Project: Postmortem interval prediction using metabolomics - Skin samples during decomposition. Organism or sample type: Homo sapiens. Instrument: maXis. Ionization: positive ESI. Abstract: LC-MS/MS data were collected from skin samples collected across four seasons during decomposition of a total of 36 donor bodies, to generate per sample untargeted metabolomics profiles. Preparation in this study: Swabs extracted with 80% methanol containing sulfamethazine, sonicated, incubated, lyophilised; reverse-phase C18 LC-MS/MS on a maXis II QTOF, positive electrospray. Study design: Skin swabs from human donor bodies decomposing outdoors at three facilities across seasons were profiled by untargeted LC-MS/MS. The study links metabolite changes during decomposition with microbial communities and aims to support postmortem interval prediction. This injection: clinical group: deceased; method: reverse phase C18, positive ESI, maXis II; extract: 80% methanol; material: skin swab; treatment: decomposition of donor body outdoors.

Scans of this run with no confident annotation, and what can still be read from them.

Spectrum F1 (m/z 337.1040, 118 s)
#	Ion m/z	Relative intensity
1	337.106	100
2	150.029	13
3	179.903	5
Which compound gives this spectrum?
Likely Diethylene glycol dibenzoate, O=C(OCCOCCOC(=O)c1ccccc1)c1ccccc1 (C18H18O5, [M+Na]+). Class: Benzene and substituted derivatives. Another ion of the same compound would help confirm this. Estimated probability 0.83.

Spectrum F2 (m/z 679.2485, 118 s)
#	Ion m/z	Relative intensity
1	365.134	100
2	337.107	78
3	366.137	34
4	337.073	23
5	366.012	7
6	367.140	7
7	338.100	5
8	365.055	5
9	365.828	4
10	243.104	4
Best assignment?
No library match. No formula scored well.

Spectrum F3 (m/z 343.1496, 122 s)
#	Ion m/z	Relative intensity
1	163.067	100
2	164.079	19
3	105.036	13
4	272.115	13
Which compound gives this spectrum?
Tentative composition C20H23O5+. A better scan would help confirm this. Much of the strong signal is not assigned to this ion.

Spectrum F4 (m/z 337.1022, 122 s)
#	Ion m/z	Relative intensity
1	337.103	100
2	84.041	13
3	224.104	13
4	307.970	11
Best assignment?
Tentative composition C18H18NaO5+. A better scan would help confirm this.

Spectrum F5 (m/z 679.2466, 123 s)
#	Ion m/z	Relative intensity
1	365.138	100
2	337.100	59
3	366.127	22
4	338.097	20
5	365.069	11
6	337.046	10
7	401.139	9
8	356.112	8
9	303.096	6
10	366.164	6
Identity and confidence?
Tentative composition C35H35N8O5S+. A better scan would help confirm this. Estimated probability 0.60.
Possible structures for C35H34N8O5S [M+H]+ (probability): [C-]#[N+]C(=Cc1cc2c(s1)-c1ccc(N(C)CCOC(=O)NCc3ccc(COc4nc(N)nc5nc[nH]c45)cc3)cc1C2(C)C)C(=O)OC 21% | COC(=O)C(C#N)=Cc1cc2c(s1)-c1ccc(N(C)CCOC(=O)NCc3ccc(COc4nc(N)nc5nc[nH]c45)cc3)cc1C2(C)C 6% | not listed 73%

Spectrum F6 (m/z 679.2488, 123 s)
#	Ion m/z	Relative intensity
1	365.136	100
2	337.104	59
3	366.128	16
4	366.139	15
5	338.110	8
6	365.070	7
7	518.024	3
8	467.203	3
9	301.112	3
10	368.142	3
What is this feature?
Tentative composition C35H35N8O5S+. A better scan would help confirm this. Estimated probability 0.63.
Possible structures for C35H34N8O5S [M+H]+ (probability): [C-]#[N+]C(=Cc1cc2c(s1)-c1ccc(N(C)CCOC(=O)NCc3ccc(COc4nc(N)nc5nc[nH]c45)cc3)cc1C2(C)C)C(=O)OC 21% | COC(=O)C(C#N)=Cc1cc2c(s1)-c1ccc(N(C)CCOC(=O)NCc3ccc(COc4nc(N)nc5nc[nH]c45)cc3)cc1C2(C)C 6% | not listed 73%

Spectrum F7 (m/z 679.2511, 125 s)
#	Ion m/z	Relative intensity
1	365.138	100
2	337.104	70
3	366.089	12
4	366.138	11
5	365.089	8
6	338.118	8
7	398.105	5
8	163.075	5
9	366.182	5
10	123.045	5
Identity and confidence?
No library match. Candidate ion formulas, none certain: C33H43O15+ 0.09.

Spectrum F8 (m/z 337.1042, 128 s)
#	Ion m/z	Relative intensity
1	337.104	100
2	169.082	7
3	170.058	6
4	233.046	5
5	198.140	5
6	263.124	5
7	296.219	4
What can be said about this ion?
Tentative composition C18H18NaO5+. A better scan would help confirm this.
